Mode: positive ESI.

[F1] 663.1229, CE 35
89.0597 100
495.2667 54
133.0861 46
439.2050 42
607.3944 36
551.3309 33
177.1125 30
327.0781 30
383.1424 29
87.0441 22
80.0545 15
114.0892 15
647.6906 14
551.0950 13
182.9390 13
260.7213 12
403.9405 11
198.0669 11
Small ions: 133.0861 C6H13O3+, 89.0597 C4H9O2+, 87.0441 C4H7O2+. No confident formula. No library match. tR 77 s.

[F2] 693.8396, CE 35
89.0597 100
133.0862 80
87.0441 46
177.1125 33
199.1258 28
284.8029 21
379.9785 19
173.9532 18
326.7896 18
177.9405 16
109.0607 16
Small ions: 133.0862 C6H13O3+, 89.0597 C4H9O2+, 87.0441 C4H7O2+. No confident formula. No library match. tR 77 s.

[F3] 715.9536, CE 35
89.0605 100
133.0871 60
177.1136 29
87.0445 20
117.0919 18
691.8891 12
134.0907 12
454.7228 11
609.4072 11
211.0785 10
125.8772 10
Small ions: 89.0605 C4H9O2+, 87.0445 C4H7O2+. No confident formula. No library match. tR 78 s.

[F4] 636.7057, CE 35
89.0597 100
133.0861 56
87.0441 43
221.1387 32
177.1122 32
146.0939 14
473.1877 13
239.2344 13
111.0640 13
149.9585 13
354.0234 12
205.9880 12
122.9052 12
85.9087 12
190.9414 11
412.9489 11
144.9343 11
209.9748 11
Small ions: 133.0861 C6H13O3+, 89.0597 C4H9O2+, 87.0441 C4H7O2+. No confident formula. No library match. tR 78 s.

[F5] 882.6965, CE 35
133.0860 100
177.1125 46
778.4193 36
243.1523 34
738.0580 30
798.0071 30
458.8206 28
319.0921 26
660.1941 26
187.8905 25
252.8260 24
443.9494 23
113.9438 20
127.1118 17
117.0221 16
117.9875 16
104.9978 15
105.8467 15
Small ions: 133.0860 C6H13O3+, 127.1118 C8H15O+. No confident formula. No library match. tR 81 s.

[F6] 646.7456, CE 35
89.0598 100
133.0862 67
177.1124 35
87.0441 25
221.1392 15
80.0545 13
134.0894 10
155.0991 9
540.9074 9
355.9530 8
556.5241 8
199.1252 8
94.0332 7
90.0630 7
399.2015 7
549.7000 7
Small ions: 133.0862 C6H13O3+, 89.0598 C4H9O2+, 87.0441 C4H7O2+. No confident formula. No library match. The spectrum may be mixed. tR 81 s.

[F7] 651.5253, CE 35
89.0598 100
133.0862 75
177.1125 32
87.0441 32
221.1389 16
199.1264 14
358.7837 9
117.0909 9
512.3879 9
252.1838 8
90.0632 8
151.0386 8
Small ions: 133.0862 C6H13O3+, 117.0909 C6H13O2+, 89.0598 C4H9O2+, 87.0441 C4H7O2+. No confident formula. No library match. tR 81 s.

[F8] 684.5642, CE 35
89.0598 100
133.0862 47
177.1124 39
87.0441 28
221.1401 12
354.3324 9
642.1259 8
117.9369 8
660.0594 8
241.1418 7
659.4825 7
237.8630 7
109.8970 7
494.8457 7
Tentatively CCCCCCCCCCCCCCCCCCOCCOCCOCCOCCOCCOCCOCCOCCOCCO or a related isomer (C36H74O10, [M+NH4]+). Likely class: Organooxygen compounds. (p = 0.52) The spectrum may be mixed. tR 82 s.
Annotated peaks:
  87.0441 C4H7O2+
Ranked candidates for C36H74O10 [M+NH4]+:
  CCCCCCCCCCCCCCCCCCOCCOCCOCCOCCOCCOCCOCCOCCOCCO: 0.39
  not listed: 0.61

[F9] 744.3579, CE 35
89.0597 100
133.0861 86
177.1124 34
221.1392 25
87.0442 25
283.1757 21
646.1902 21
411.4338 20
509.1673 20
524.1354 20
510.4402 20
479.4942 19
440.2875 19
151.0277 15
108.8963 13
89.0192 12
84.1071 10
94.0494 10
Small ions: 133.0861 C6H13O3+, 89.0597 C4H9O2+, 87.0442 C4H7O2+. No confident formula. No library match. tR 82 s.

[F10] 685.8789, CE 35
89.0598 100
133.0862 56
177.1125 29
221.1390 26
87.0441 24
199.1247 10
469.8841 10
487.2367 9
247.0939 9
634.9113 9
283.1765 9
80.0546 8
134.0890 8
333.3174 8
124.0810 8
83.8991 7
Small ions: 133.0862 C6H13O3+, 89.0598 C4H9O2+, 87.0441 C4H7O2+. No confident formula. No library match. tR 83 s.

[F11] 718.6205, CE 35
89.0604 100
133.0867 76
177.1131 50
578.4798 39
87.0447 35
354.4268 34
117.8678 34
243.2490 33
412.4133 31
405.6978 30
Tentative composition C41H84NO8+. (p = 0.68). tR 84 s.
Annotated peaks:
  87.0447 C4H7O2+

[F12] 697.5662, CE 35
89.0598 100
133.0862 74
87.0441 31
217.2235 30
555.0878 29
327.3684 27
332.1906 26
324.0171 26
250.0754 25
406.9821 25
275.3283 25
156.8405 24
Small ions: 133.0862 C6H13O3+, 89.0598 C4H9O2+, 87.0441 C4H7O2+. No confident formula. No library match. tR 85 s.

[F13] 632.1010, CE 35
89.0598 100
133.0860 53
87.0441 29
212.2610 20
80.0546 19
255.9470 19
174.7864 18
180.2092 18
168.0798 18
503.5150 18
Small ions: 133.0860 C6H13O3+, 89.0598 C4H9O2+, 87.0441 C4H7O2+. No confident formula. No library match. tR 85 s.

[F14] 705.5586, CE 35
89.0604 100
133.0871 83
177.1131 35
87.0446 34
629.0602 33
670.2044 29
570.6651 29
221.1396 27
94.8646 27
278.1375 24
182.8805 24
Small ions: 89.0604 C4H9O2+, 87.0446 C4H7O2+. No confident formula. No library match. tR 86 s.

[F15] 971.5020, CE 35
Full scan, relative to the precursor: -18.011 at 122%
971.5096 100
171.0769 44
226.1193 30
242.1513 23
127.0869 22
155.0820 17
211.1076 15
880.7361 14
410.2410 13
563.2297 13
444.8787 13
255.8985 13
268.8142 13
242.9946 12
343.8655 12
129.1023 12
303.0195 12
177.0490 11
Small ions: 171.0769 C7H11N2O3+, 155.0820 C7H11N2O2+, 129.1023 C6H13N2O+, 127.0869 C6H11N2O+. No confident formula. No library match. tR 91 s.

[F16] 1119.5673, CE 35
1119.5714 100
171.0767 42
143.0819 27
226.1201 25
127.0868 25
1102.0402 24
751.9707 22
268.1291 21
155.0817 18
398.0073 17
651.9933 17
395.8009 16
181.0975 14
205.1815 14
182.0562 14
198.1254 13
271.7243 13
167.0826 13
Small ions: 171.0767 C7H11N2O3+, 155.0817 C7H11N2O2+, 143.0819 C6H11N2O2+, 127.0868 C6H11N2O+. No confident formula. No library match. tR 91 s.

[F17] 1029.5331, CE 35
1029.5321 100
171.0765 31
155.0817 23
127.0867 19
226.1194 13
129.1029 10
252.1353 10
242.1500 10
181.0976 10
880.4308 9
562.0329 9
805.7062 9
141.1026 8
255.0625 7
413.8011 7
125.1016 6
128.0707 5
Small ions: 171.0765 C7H11N2O3+, 155.0817 C7H11N2O2+, 141.1026 C7H13N2O+, 129.1029 C6H13N2O+, 128.0707 C6H10NO2+, 127.0867 C6H11N2O+. No confident formula. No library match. tR 92 s.

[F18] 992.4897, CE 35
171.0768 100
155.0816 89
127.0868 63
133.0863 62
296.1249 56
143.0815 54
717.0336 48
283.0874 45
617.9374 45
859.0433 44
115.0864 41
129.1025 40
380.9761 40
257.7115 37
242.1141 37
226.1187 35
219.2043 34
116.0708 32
Small ions: 171.0768 C7H11N2O3+, 155.0816 C7H11N2O2+, 143.0815 C6H11N2O2+, 133.0863 C6H13O3+, 129.1025 C6H13N2O+, 127.0868 C6H11N2O+, 116.0708 C5H10NO2+, 115.0864 C5H11N2O+. No confident formula. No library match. The spectrum may be mixed. tR 92 s.

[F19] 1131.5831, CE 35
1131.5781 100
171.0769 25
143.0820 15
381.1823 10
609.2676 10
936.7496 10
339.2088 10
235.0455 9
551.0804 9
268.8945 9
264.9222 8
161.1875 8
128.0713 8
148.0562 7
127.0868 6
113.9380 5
Small ions: 171.0769 C7H11N2O3+, 143.0820 C6H11N2O2+, 128.0713 C6H10NO2+, 127.0868 C6H11N2O+. No confident formula. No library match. tR 92 s.

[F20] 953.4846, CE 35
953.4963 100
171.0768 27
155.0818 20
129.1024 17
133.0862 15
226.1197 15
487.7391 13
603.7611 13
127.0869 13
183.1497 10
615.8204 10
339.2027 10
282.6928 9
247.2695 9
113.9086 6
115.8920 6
Small ions: 171.0768 C7H11N2O3+, 155.0818 C7H11N2O2+, 133.0862 C6H13O3+, 129.1024 C6H13N2O+, 127.0869 C6H11N2O+. No confident formula. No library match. tR 93 s.

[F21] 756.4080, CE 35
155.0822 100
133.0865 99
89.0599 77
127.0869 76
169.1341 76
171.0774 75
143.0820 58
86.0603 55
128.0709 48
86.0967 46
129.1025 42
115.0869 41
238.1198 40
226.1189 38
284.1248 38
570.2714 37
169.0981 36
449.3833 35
Small ions: 169.1341 C9H17N2O+, 143.0820 C6H11N2O2+, 133.0865 C6H13O3+, 129.1025 C6H13N2O+, 128.0709 C6H10NO2+, 127.0869 C6H11N2O+, 115.0869 C5H11N2O+, 89.0599 C4H9O2+, 86.0967 C5H12N+, 86.0603 C4H8NO+. No confident formula. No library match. tR 94 s.

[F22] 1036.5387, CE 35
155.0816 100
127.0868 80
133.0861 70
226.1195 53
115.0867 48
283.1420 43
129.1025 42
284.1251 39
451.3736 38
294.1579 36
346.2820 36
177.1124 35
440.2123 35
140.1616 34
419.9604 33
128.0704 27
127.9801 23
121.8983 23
Small ions: 155.0816 C7H11N2O2+, 133.0861 C6H13O3+, 129.1025 C6H13N2O+, 127.0868 C6H11N2O+, 115.0867 C5H11N2O+. No confident formula. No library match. tR 95 s.

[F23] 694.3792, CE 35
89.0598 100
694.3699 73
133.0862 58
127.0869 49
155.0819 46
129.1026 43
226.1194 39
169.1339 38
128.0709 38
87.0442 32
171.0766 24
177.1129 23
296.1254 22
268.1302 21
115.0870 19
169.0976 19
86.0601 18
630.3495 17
Small ions: 171.0766 C7H11N2O3+, 169.1339 C9H17N2O+, 169.0976 C8H13N2O2+, 155.0819 C7H11N2O2+, 133.0862 C6H13O3+, 129.1026 C6H13N2O+, 128.0709 C6H10NO2+, 127.0869 C6H11N2O+, 115.0870 C5H11N2O+, 89.0598 C4H9O2+, 87.0442 C4H7O2+, 86.0601 C4H8NO+. No confident formula. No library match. tR 96 s.

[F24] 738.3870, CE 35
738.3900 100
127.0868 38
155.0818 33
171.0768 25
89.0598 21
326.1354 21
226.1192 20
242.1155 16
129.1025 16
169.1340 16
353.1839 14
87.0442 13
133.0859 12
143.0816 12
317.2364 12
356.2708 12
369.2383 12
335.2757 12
Small ions: 171.0768 C7H11N2O3+, 169.1340 C9H17N2O+, 155.0818 C7H11N2O2+, 143.0816 C6H11N2O2+, 133.0859 C6H13O3+, 129.1025 C6H13N2O+, 127.0868 C6H11N2O+, 89.0598 C4H9O2+, 87.0442 C4H7O2+. No confident formula. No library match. tR 96 s.

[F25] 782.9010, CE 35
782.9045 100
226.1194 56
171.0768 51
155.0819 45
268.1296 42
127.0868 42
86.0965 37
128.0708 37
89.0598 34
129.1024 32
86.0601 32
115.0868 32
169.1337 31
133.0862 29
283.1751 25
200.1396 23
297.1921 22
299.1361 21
Small ions: 171.0768 C7H11N2O3+, 169.1337 C9H17N2O+, 155.0819 C7H11N2O2+, 133.0862 C6H13O3+, 129.1024 C6H13N2O+, 128.0708 C6H10NO2+, 127.0868 C6H11N2O+, 115.0868 C5H11N2O+, 89.0598 C4H9O2+, 86.0965 C5H12N+, 86.0601 C4H8NO+. No confident formula. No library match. tR 96 s.

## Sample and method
Source: Homo sapiens
Mass spectrometer: Obitrap ID-X Tribrid
Study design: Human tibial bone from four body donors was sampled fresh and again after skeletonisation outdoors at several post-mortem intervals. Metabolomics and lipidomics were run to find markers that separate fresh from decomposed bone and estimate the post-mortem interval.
Sample metadata: clinical group: deceased body donor; decomposition stage: Fresh; material: tibial bone; method: reversed-phase C18, positive ESI, lipidomics; time: 2-10 days (fresh, pre-placement)
Title: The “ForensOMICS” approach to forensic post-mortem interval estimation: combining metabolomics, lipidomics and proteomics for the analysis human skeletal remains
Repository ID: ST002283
